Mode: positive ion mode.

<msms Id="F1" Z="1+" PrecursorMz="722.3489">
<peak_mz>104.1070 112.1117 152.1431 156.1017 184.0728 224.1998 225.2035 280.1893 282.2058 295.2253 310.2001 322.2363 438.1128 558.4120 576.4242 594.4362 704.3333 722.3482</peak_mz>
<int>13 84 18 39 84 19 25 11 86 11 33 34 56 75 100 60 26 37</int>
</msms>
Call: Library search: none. Formula: undetermined. Small ions: 156.1017 C8H14NO2+, 152.1431 C10H18N+, 112.1117 C7H14N+, 104.1070 C5H14NO+. Elutes at 9.0 min.

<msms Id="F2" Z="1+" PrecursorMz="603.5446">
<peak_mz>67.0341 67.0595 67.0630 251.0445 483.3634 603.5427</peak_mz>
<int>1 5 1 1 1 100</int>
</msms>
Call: Tentative composition C36H72N2NaO3+. This ion alone may not settle the call. Elutes at 11.8 min.

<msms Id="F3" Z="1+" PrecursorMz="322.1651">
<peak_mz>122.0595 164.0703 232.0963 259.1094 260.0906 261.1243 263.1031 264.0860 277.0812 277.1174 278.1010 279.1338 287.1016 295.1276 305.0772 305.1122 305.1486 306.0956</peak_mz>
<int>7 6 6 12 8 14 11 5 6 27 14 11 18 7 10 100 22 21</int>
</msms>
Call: Tentative composition C17H24NO5+. This spectrum alone may not be enough to confirm it. Much of the strong signal is not assigned to this ion. Elutes at 1.7 min.

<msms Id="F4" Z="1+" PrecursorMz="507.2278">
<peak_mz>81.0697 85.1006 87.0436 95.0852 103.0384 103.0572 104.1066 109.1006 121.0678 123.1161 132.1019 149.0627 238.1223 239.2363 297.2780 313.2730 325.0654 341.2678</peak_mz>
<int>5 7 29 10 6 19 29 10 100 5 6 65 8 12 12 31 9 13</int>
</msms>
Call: Composition C32H31N2O4+; not identified further. A better scan would help confirm this. Much of the strong signal is not assigned to this ion. Elutes at 9.2 min.

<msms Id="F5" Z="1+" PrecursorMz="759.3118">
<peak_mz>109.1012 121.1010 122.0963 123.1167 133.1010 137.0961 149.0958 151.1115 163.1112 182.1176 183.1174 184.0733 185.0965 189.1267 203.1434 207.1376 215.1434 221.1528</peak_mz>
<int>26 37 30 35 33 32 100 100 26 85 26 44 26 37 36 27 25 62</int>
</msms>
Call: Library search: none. Formula: undetermined. Small ions: 163.1112 C11H15O+, 151.1115 C10H15O+, 149.0958 C10H13O+, 137.0961 C9H13O+, 133.1010 C10H13+, 123.1167 C9H15+, 122.0963 C8H12N+, 121.1010 C9H13+, 109.1012 C8H13+. Elutes at 9.0 min.

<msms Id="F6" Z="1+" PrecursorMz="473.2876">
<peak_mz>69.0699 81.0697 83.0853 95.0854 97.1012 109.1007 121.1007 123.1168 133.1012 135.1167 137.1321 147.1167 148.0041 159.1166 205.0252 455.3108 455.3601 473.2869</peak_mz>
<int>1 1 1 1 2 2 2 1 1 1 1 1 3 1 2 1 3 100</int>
<label>"C5H9+" "C6H9+" "C6H11+" "C7H11+" "C7H13+" "C8H13+" "C9H13+" "C9H15+" "C10H13+" "C10H15+" "C10H17+" "C11H15+" "" "C12H15+" "" "" "" "precursor"</label>
</msms>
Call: Tentative composition C26H42NaO6+. This ion alone may not settle the call. Elutes at 9.6 min.

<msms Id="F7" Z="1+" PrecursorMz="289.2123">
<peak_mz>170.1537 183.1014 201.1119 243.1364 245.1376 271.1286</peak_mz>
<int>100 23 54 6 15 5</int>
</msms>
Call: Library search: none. Ranked ion formulas (unconfirmed): C14H29N2O4+ 0.40. Small ions: 170.1537 C10H20NO+. Elutes at 4.6 min.

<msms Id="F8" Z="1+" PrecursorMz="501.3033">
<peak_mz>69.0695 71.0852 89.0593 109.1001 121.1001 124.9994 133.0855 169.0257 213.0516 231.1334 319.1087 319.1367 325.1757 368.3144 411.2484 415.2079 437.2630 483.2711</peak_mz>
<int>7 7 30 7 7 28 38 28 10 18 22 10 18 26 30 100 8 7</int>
<label>"C5H9+" "C5H11+" "C4H9O2+" "C8H13+" "C9H13+" "" "C6H13O3+" "" "C9H5N6O+" "C10H19N2O4+" "" "C12H21N3O7+•" "C16H25N2O5+ (C6H16N4O2 lost)" "" "" "" "" ""</label>
</msms>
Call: Tentative composition C22H41N6O7+. This spectrum alone may not be enough to confirm it. Elutes at 9.8 min.

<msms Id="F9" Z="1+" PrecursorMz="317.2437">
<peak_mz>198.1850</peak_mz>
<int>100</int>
<label>"C12H24NO+ (C4H9NO3 lost)"</label>
</msms>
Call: [M+H]+ of C16H32N2O4; best candidate, uncertain: 2-[2-(decanoylamino)ethyl-(2-hydroxyethyl)amino]acetic acid, CCCCCCCCCC(=O)NCCN(CCO)CC(=O)O. Class: Carboxylic acids and derivatives. Elutes at 6.1 min.
Structure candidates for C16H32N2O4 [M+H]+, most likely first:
- 2-[2-(decanoylamino)ethyl-(2-hydroxyethyl)amino]acetic acid, CCCCCCCCCC(=O)NCCN(CCO)CC(=O)O (0.57)
- other (0.43)

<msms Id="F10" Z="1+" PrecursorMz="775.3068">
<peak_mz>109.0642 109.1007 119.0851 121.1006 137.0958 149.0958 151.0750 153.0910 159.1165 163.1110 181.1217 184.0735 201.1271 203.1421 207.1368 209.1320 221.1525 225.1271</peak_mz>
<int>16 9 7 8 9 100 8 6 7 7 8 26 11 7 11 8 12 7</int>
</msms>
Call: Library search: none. Formula: undetermined. Small ions: 163.1110 C11H15O+, 159.1165 C12H15+, 153.0910 C9H13O2+, 151.0750 C9H11O2+, 149.0958 C10H13O+, 137.0958 C9H13O+, 121.1006 C9H13+, 119.0851 C9H11+, 109.1007 C8H13+, 109.0642 C7H9O+. Elutes at 9.6 min.

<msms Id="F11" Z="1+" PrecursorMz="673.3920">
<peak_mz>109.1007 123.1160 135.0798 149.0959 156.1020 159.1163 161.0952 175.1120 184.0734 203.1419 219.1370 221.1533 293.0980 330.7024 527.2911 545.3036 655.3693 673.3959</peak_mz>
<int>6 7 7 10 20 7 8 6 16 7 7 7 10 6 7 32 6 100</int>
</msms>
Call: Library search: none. Formula: undetermined. Small ions: 161.0952 C11H13O+, 159.1163 C12H15+, 156.1020 C8H14NO2+, 149.0959 C10H13O+, 135.0798 C9H11O+, 109.1007 C8H13+. Elutes at 9.0 min.

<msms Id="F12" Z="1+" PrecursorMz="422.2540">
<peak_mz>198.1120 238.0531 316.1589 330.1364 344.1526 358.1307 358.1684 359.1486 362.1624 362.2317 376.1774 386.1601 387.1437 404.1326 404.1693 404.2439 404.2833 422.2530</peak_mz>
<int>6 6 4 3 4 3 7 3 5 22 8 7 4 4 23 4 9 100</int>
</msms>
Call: Tentative composition C23H36NO6+. Elutes at 4.5 min.

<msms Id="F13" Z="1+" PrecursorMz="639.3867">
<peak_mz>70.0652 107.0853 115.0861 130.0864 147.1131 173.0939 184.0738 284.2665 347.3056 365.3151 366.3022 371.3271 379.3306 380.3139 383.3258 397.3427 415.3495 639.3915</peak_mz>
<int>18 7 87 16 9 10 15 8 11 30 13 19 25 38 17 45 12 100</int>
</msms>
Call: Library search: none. Formula: undetermined. Small ions: 115.0861 C5H11N2O+, 107.0853 C8H11+, 70.0652 C4H8N+. Elutes at 10.4 min.

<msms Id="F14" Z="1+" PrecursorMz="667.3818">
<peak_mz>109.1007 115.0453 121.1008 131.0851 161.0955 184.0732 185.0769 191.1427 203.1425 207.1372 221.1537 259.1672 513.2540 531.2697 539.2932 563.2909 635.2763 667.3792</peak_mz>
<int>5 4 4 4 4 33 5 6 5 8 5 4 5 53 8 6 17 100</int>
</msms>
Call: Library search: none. Formula: undetermined. Small ions: 131.0851 C10H11+, 121.1008 C9H13+, 109.1007 C8H13+. Elutes at 9.5 min.

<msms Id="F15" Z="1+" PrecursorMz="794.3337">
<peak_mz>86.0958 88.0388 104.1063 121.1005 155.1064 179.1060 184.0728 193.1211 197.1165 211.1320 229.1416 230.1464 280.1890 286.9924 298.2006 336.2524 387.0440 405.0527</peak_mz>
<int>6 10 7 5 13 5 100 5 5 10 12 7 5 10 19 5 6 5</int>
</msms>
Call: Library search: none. Formula: undetermined. Small ions: 155.1064 C9H15O2+, 121.1005 C9H13+, 104.1063 C5H14NO+, 88.0388 C3H6NO2+, 86.0958 C5H12N+. Elutes at 7.4 min.

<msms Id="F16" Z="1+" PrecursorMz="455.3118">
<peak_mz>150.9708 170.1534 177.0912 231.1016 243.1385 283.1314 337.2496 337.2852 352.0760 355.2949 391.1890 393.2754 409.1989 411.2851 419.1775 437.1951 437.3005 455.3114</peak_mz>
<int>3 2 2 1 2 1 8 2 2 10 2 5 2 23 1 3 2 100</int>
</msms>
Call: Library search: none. Formula: undetermined. Small ions: 170.1534 C10H20NO+. Elutes at 5.1 min.

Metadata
Source given for the study: environmental samples
Mass spectrometer: LTQ Orbitrap Elite
Sample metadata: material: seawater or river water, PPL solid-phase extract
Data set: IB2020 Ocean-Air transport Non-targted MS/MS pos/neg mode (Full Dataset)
